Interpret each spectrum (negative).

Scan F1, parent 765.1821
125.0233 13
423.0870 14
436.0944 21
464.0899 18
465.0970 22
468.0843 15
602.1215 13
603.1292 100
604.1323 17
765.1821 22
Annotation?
Tentative composition C41H33O15-. (p = 0.54). CE 27.5.
Annotated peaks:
  765.1821 C41H33O15- (precursor)
  603.1292 C35H23O10-
  602.1215 C35H22O10-•
  468.0843 C27H16O8-•
  464.0899 C28H16O7-•
  423.0870 C26H15O6-

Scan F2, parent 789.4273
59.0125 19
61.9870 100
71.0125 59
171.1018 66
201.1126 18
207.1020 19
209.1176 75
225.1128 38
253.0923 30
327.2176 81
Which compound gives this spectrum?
Tentative composition C39H65O16-. (p = 0.81). CE 27.5.
Annotated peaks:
  327.2176 C18H31O5-
  253.0923 C9H17O8-
  225.1128 C12H17O4-
  209.1176 C12H17O3-
  207.1020 C12H15O3-
  201.1126 C10H17O4-

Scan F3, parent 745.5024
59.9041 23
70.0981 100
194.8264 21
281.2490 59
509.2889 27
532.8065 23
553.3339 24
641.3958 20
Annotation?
Tentative composition C40H74O10P-. Some main peaks are unassigned, so the spectrum may be mixed. CE 27.5.

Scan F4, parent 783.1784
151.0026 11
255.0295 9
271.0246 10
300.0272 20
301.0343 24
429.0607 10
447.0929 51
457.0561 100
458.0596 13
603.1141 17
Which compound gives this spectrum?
Tentative composition C37H35O19-. (p = 0.58). CE 27.5.
Annotated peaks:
  603.1141 C31H23O13-
  457.0561 C25H13O9-
  447.0929 C21H19O11-
  300.0272 C15H8O7-•

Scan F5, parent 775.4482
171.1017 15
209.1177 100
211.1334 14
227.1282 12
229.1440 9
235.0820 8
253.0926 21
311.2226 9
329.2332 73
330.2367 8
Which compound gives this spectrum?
Tentatively the lipid MGDG 30:3;O5 (C39H68O15, [M-H]-). (p = 0.50). CE 27.5.
Annotated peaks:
  329.2332 C18H33O5-
  311.2226 C18H31O4-
  253.0926 C9H17O8-
  235.0820 C9H15O7-
  229.1440 C12H21O4-
  227.1282 C12H19O4-
  211.1334 C12H19O3-
  209.1177 C12H17O3-

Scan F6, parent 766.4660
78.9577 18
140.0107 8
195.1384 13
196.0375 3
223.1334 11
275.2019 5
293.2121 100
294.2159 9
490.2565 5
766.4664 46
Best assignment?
[M-H]- of C41H70NO10P; a weak lead is CCCCCC(=O)C=CC=CCCCCCCCC(=O)OC(COC(=O)CCCCCCCCc1oc(CCC)c(C)c1C)COP(=O)(O)OCCN or something close to it. Class: Glycerophospholipids. (p = 0.51). CE 27.5.
Annotated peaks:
  766.4664 C41H69NO10P- (precursor)
  293.2121 C18H29O3-
  275.2019 C18H27O2-
  223.1334 C13H19O3-
  195.1384 C12H19O2-

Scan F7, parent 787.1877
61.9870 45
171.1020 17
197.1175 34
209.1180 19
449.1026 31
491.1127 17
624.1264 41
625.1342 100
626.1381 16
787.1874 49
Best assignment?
Tentative composition C40H35O17-. (p = 0.52). CE 27.5.
Annotated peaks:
  787.1874 C40H35O17- (precursor)
  625.1342 C34H25O12-
  624.1264 C34H24O12-•
  491.1127 C30H19O7-
  449.1026 C28H17O6-
  209.1180 C12H17O3-
  171.1020 C9H15O3-

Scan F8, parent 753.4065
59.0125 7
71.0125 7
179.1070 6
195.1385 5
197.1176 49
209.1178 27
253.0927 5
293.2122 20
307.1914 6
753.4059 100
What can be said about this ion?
Tentative composition C39H61O14-. (p = 0.56). CE 27.5.
Annotated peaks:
  753.4059 C39H61O14- (precursor)
  307.1914 C18H27O4-
  293.2122 C18H29O3-
  253.0927 C9H17O8-
  209.1178 C12H17O3-
  197.1176 C11H17O3-
  195.1385 C12H19O2-
  179.1070 C11H15O2-

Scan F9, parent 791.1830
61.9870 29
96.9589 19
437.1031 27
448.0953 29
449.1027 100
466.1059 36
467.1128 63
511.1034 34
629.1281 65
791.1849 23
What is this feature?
Tentative composition C39H35O18-. (p = 0.53). CE 27.5.
Annotated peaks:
  791.1849 C39H35O18- (precursor)
  511.1034 C29H19O9-
  467.1128 C28H19O7-
  466.1059 C28H18O7-•
  449.1027 C28H17O6-
  448.0953 C28H16O6-•
  437.1031 C27H17O6-

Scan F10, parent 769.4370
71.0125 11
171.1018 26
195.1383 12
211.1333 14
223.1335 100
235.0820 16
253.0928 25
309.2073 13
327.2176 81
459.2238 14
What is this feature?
Tentatively the lipid MGDG 31:5;O4 (C40H66O14, [M-H]-). (p = 0.54). CE 27.5.
Annotated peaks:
  459.2238 C22H35O10-
  327.2176 C18H31O5-
  309.2073 C18H29O4-
  253.0928 C9H17O8-
  235.0820 C9H15O7-
  223.1335 C13H19O3-
  211.1333 C12H19O3-
  195.1383 C12H19O2-

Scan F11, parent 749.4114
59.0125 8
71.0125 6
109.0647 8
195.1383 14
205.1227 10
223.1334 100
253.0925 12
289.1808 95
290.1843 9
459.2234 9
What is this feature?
Tentative composition C40H61O13-. (p = 0.63). CE 27.5.
Annotated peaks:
  459.2234 C22H35O10-
  289.1808 C18H25O3-
  253.0925 C9H17O8-
  223.1334 C13H19O3-
  205.1227 C13H17O2-
  195.1383 C12H19O2-

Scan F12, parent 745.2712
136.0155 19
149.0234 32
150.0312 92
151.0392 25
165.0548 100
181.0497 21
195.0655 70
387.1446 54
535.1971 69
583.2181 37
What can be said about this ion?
Precursor loses C6H10O5 to 583.2181. Low-mass fragments fit 150.0312 C6H4N3O2-. CE 27.5.

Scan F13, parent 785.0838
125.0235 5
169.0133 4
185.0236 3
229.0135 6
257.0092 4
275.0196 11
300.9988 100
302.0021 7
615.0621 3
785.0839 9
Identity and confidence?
Ion C34H25O22-, likely [M-H]- of C34H26O22; structure open. Class: Tannins. (p = 0.99). CE 27.5.
Annotated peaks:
  785.0839 C34H25O22- (precursor)
  275.0196 C13H7O7-
Ranked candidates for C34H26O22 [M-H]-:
  Tellimagrandin I, O=CC(OC(=O)c1cc(O)c(O)c(O)c1)C(OC(=O)c1cc(O)c(O)c(O)c1)C1OC(=O)c2cc(O)c(O)c(O)c2-c2c(cc(O)c(O)c2O)C(=O)OCC1O (0.09)
  O=C(OCC1OC(OC(=O)c2cc(O)c(O)c(O)c2)C(O)C2OC(=O)c3cc(O)c(O)c(O)c3-c3c(cc(O)c(O)c3O)C(=O)OC12)c1cc(O)c(O)c(O)c1 (0.06)
  none of these (0.85)

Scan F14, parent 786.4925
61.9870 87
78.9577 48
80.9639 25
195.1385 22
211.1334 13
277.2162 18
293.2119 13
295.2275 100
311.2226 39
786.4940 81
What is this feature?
Tentative composition C41H73NO11P-. (p = 0.58). CE 27.5.
Annotated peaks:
  786.4940 C41H73NO11P- (precursor)
  311.2226 C18H31O4-
  295.2275 C18H31O3-
  293.2119 C18H29O3-
  211.1334 C12H19O3-
  195.1385 C12H19O2-

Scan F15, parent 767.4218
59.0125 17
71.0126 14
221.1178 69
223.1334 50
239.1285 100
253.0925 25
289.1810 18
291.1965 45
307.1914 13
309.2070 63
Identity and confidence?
Tentative composition C40H63O14-. (p = 0.76). CE 27.5.
Annotated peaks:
  309.2070 C18H29O4-
  307.1914 C18H27O4-
  291.1965 C18H27O3-
  289.1810 C18H25O3-
  253.0925 C9H17O8-
  239.1285 C13H19O4-
  223.1334 C13H19O3-
  221.1178 C13H17O3-

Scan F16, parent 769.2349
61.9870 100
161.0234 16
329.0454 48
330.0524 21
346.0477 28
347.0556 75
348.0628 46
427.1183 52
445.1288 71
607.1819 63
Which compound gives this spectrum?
Tentative composition C38H41O17-. (p = 0.72). CE 27.5.
Annotated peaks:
  607.1819 C32H31O12-
  445.1288 C26H21O7-
  427.1183 C26H19O6-
  347.0556 C20H11O6-

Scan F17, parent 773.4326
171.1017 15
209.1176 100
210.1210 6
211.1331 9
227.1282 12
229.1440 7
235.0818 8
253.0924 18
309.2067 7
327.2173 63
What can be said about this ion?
Tentative composition C39H65O15-. (p = 0.59). CE 27.5.
Annotated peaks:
  327.2173 C18H31O5-
  309.2067 C18H29O4-
  253.0924 C9H17O8-
  235.0818 C9H15O7-
  229.1440 C12H21O4-
  227.1282 C12H19O4-
  209.1176 C12H17O3-

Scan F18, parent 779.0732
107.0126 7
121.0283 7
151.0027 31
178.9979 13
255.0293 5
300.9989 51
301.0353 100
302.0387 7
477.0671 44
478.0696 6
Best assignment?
Tentative composition C35H23O21-. (p = 0.63). CE 27.5.
Annotated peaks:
  301.0353 C15H9O7-

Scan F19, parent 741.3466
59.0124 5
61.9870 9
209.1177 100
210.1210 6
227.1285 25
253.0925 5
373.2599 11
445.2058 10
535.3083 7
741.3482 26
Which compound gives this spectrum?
Not annotated. CE 27.5.

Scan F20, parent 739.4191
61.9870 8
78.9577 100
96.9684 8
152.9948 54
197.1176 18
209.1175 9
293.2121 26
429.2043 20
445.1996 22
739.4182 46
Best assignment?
Tentative composition C39H64O11P-. CE 27.5.

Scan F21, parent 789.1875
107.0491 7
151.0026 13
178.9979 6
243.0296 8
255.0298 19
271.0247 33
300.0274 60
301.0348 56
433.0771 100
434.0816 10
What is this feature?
Ion C36H37O20-, likely [M-H]- of C36H38O20; structure open. Class: Flavonoids. (p = 0.81). CE 27.5.
Annotated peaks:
  433.0771 C20H17O11-
  301.0348 C15H9O7-
  300.0274 C15H8O7-•
  243.0296 C13H7O5-
Ranked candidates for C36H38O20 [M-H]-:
  Heteronoside, COc1cc(C(=O)OC2C(O)C(C)OC(OCC3OC(Oc4c(-c5ccc(O)c(O)c5)oc5cc(O)cc(O)c5c4=O)C(O)C(O)C3O)C2O)cc(OC)c1O (0.16)
  O=C(CCc1ccc(O)c(O)c1)OCC1OC(OC2C(Oc3c(-c4ccc(O)c(O)c4)oc4cc(O)cc(O)c4c3=O)OC(CO)C(O)C2O)C(O)C(O)C1O (in silico) (0.05)
  none of these (0.79)

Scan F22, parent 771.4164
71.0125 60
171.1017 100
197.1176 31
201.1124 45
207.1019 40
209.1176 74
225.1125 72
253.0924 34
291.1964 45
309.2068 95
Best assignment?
Tentative composition C39H63O15-. (p = 0.59). CE 27.5.
Annotated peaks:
  309.2068 C18H29O4-
  291.1964 C18H27O3-
  253.0924 C9H17O8-
  225.1125 C12H17O4-
  209.1176 C12H17O3-
  207.1019 C12H15O3-
  197.1176 C11H17O3-

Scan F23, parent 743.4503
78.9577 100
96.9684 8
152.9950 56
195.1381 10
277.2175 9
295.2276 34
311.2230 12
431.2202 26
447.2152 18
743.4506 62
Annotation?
Ion C39H68O11P-, likely [M-H]- of C39H69O11P; structure open. CE 27.5.

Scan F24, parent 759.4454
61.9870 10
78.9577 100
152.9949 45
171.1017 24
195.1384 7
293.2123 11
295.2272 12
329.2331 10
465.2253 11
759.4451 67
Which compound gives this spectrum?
Tentative composition C39H68O12P-. CE 27.5.

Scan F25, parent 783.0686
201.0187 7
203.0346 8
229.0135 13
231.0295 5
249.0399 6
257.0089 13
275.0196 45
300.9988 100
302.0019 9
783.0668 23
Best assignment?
[M-H]- of C34H24O22; a weak lead is O=C1OC2C(O)OC3COC(=O)c4cc(O)c(O)c(O)c4-c4c(cc(O)c(O)c4O)C(=O)OC3C2OC(=O)c2cc(O)c(O)c(O)c2-c2cc1c(O)c(O)c2O or something close to it. Class: Tannins. (p = 0.53). CE 27.5.
Annotated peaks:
  783.0668 C34H23O22- (precursor)
  275.0196 C13H7O7-
  249.0399 C12H9O6-
  231.0295 C12H7O5-
  203.0346 C11H7O4-
Ranked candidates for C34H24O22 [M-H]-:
  Pedunculagin, O=C1OCC2OC(O)C3OC(=O)c4cc(O)c(O)c(O)c4-c4c(cc(O)c(O)c4O)C(=O)OC3C2OC(=O)c2cc(O)c(O)c(O)c2-c2c1cc(O)c(O)c2O (0.35)
  O=C1OCC2OC(O)C3OC(=O)c4cc(O)c(O)c(O)c4-c4c(cc(O)c(O)c4O)C(=O)OC2C3OC(=O)c2cc(O)c(O)c(O)c2-c2c1cc(O)c(O)c2O (0.05)
  O=C1OC2C(O)OC3COC(=O)c4cc(O)c(O)c(O)c4-c4c(cc(O)c(O)c4O)C(=O)OC3C2OC(=O)c2cc(O)c(O)c(O)c2-c2cc1c(O)c(O)c2O (0.04)
  O=C1OCC2OC3OC(=O)c4cc(O)c(O)c(O)c4-c4c(cc(O)c(O)c4O)C(=O)OC(C3O)C2OC(=O)c2cc(O)c(O)c(O)c2-c2c1cc(O)c(O)c2O (0.03)
  none of these (0.53)

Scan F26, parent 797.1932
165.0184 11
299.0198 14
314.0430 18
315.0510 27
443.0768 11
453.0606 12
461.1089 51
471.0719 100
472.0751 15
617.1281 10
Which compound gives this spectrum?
Tentative composition C38H37O19-. (p = 0.74). CE 27.5.
Annotated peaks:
  471.0719 C26H15O9-
  461.1089 C22H21O11-
  443.0768 C25H15O8-
  315.0510 C16H11O7-
  314.0430 C16H10O7-•

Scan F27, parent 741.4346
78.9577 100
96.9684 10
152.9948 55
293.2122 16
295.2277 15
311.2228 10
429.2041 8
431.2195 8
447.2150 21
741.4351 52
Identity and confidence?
Ion C39H66O11P-, likely [M-H]- of C39H67O11P; structure open. CE 27.5.

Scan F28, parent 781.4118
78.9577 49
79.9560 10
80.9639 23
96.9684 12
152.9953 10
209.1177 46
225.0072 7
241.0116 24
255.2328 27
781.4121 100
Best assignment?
Tentative composition C37H66O15P-. CE 27.5.

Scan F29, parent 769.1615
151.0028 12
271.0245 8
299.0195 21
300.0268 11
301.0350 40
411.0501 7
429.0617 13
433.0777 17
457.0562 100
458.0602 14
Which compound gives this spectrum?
Ion C36H33O19-, likely [M-H]- of C36H34O19; structure open. Class: Flavonoids. (p = 0.78). CE 27.5.
Annotated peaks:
  457.0562 C25H13O9-
  433.0777 C20H17O11-
  429.0617 C24H13O8-
  301.0350 C15H9O7-

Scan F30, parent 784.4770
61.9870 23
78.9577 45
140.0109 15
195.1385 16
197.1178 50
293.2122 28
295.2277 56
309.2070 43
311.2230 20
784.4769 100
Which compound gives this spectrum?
Tentative composition C41H71NO11P-. (p = 0.61). CE 27.5.
Annotated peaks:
  784.4769 C41H71NO11P- (precursor)
  311.2230 C18H31O4-
  309.2070 C18H29O4-
  295.2277 C18H31O3-
  293.2122 C18H29O3-
  197.1178 C11H17O3-
  195.1385 C12H19O2-
  140.0109 C6H4O4-•

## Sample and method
Species named by the depositors: Carya illinoinensis
MS platform: Q Exactive
Project: Reference metabolome of Carya illinoinensis, several tissues, redundant spectra removed
